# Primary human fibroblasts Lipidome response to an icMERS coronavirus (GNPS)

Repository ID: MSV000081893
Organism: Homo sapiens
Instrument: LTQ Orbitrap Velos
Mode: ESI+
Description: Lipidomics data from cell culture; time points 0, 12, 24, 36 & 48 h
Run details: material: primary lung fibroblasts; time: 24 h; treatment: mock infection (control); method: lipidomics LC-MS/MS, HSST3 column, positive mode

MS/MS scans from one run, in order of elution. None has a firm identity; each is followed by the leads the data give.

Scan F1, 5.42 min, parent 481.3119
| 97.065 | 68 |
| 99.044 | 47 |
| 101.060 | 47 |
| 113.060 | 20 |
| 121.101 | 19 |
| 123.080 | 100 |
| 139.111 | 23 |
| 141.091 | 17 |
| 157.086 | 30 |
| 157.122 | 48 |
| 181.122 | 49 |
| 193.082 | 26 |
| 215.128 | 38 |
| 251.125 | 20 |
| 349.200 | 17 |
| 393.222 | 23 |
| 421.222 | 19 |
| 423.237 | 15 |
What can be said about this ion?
Formula candidates: C25H46NaO7+ (score 0.12, explains 96%).

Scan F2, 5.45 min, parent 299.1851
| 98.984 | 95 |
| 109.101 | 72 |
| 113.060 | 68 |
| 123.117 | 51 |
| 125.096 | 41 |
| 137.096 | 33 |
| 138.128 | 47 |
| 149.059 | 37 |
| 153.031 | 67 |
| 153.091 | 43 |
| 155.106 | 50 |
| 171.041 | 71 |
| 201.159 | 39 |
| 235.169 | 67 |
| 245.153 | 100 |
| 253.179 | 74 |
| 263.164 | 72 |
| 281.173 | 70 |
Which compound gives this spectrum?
Peaks explained: 263.164 C16H23O3+, 253.179 C15H25O3+, 245.153 C16H21O2+. Best ion formula, uncertain: C16H27O5+.

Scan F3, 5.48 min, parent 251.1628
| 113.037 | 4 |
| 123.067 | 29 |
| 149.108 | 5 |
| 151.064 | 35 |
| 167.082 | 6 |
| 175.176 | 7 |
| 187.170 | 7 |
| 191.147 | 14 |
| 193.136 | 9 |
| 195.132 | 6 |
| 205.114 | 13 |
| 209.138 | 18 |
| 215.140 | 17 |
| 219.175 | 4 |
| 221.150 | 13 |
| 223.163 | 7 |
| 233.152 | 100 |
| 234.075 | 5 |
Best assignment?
Best ion formula, uncertain: C15H23O3+. A better scan would help confirm this.

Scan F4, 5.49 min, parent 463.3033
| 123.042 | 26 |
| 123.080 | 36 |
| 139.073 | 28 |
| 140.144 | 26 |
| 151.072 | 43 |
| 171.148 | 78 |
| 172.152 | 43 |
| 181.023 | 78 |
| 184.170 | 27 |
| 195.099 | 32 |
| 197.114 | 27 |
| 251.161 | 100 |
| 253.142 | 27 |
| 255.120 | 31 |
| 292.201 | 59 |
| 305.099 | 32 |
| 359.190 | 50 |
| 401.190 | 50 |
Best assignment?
By mass alone: 140.144 C9H18N+.

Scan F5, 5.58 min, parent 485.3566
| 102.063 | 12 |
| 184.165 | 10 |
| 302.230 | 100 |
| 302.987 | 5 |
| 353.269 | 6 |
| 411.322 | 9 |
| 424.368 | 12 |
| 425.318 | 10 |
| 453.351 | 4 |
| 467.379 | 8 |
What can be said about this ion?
C26H49N2O6+; most likely C26H48N2O6 as [M+H]+. No structure assigned. A better scan would help confirm this.
Structure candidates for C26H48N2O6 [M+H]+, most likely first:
CC1(C)CC(OC(=O)CCC(=O)OC2CC(C)(C)N(CCO)C(C)(C)C2)CC(C)(C)N1CCO, p=40%
CCON1C(C)(C)CC(OC(=O)CCC(=O)OC2CC(C)(C)N(OCC)C(C)(C)C2)CC1(C)C, p=7%
something else, p=53%

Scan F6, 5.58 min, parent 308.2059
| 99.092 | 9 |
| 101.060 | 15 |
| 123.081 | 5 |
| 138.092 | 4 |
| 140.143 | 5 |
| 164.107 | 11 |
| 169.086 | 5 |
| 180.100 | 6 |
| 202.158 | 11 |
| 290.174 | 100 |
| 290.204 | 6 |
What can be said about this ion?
Formula candidates: C14H30NO6+ (score 0.43, explains 87%). By mass alone: 140.143 C9H18N+, 99.092 C5H11N2+.

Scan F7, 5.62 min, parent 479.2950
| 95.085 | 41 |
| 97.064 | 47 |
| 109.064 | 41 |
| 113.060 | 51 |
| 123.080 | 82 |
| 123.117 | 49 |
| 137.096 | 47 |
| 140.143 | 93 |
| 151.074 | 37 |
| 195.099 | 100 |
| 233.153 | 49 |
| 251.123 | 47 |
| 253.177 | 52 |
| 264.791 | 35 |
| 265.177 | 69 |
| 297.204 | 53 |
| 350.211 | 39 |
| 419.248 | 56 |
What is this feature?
Best ion formula, uncertain: C27H43O7+. A better scan would help confirm this.

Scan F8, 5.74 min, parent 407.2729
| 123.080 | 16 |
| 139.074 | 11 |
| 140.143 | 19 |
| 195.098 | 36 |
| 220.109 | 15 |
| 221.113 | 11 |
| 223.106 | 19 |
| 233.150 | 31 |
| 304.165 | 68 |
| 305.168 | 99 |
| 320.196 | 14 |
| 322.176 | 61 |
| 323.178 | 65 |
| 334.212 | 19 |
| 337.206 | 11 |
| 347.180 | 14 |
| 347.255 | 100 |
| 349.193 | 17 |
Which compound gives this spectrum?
Losses from the precursor: C2H4O2 to 347.255. By mass alone: 140.143 C9H18N+.

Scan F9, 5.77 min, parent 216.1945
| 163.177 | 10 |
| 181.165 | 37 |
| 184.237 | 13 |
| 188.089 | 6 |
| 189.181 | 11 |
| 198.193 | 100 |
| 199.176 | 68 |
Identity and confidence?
Best ion formula, uncertain: C12H26NO2+. A better scan would help confirm this. Some main peaks are unassigned, so the spectrum may be mixed.

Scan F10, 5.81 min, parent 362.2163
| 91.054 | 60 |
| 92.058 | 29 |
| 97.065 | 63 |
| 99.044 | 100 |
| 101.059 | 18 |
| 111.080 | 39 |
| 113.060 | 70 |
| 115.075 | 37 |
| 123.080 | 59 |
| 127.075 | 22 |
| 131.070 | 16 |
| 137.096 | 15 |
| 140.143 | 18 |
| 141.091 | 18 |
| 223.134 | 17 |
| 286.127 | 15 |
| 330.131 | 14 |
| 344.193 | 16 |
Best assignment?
C17H32NO7+; most likely C17H28O7 as [M+NH4]+. No structure assigned.
Structure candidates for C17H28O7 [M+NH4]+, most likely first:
C=C(C)C(O)(C1COC(C)(C)O1)C(OC(C)=O)C1COC(C)(C)O1, p=6%
Monic acid A, CC(=CC(=O)O)CC1OCC(CC2OC2C(C)C(C)O)C(O)C1O, p=5%
something else, p=89%

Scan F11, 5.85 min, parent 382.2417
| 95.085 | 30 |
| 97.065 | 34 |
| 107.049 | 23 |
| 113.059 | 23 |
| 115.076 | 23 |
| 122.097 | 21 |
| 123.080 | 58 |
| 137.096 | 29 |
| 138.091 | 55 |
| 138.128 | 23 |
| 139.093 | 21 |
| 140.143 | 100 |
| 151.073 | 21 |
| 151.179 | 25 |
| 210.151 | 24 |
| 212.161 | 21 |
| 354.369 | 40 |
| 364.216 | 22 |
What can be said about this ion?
Formula candidates: C21H36NO3S+ (score 0.23, explains 77%). By mass alone: 140.143 C9H18N+, 138.128 C9H16N+, 122.097 C8H12N+.

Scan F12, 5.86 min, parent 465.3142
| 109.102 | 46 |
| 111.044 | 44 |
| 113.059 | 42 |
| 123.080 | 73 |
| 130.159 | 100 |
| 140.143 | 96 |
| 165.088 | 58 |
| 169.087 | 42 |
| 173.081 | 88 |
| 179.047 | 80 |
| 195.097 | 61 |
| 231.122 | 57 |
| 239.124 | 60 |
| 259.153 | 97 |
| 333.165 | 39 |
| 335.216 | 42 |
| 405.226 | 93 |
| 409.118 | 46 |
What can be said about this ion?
By mass alone: 140.143 C9H18N+, 130.159 C8H20N+, 109.102 C8H13+.

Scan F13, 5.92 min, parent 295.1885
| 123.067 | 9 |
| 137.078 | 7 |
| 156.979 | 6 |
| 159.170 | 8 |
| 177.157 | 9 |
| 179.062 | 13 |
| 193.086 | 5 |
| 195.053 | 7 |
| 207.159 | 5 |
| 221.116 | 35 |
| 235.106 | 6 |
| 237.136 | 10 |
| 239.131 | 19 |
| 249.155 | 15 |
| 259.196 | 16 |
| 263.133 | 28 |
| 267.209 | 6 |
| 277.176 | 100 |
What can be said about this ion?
Ion formula C17H27O4+; adduct and structure open. A better scan would help confirm this.

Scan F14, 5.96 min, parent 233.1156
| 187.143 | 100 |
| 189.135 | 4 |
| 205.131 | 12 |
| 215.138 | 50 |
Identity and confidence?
Ion formula C14H17O3+; adduct and structure open. A better scan would help confirm this. Some main peaks are unassigned, so the spectrum may be mixed.

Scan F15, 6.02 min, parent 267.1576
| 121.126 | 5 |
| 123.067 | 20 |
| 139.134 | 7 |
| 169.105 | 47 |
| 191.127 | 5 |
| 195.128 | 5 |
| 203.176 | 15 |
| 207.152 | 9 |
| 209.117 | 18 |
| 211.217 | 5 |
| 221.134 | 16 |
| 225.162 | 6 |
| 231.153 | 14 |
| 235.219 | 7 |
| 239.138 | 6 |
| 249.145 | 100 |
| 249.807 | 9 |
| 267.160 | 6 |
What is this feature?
Ion formula C15H23O4+; adduct and structure open. A better scan would help confirm this.
